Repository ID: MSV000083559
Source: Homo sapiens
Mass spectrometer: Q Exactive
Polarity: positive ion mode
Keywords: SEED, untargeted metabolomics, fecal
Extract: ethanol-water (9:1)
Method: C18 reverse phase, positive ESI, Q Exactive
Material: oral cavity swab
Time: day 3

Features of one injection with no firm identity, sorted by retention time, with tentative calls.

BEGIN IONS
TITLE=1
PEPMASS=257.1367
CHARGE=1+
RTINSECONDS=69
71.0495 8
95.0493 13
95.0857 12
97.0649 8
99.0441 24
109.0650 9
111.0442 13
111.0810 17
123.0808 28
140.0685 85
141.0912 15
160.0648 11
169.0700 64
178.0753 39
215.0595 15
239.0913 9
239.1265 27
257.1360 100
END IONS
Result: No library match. No formula scored well. Losses from the precursor: H2O to 239.1265. By mass alone: 109.0650 C7H9O+, 95.0857 C7H11+, 71.0495 C4H7O+.

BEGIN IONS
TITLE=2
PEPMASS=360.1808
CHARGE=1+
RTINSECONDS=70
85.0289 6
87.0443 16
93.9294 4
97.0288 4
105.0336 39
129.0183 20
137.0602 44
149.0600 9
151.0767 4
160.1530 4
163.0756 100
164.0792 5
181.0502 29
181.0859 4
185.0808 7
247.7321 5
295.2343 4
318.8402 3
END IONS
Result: Likely formula C20H22O5 ([M+NH4]+, ion C20H26NO5+). (p = 0.70).
Assigned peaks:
  185.0808 = C9H13O4+
  181.0859 = C10H13O3+
  181.0502 = C9H9O4+
  163.0756 = C10H11O2+
  149.0600 = C9H9O2+
  137.0602 = C8H9O2+
  129.0183 = C5H5O4+
  105.0336 = C7H5O+
  97.0288 = C5H5O2+
  87.0443 = C4H7O2+
  85.0289 = C4H5O2+

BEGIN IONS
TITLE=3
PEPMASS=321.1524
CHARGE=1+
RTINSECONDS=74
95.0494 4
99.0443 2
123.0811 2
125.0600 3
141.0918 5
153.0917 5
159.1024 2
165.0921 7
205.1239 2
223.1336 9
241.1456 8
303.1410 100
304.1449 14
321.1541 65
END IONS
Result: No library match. Tentative formulas, best first: C18H25O3S+ (76% of fragment height). Losses from the precursor: H2O to 303.1410. By mass alone: 165.0921 C10H13O2+.
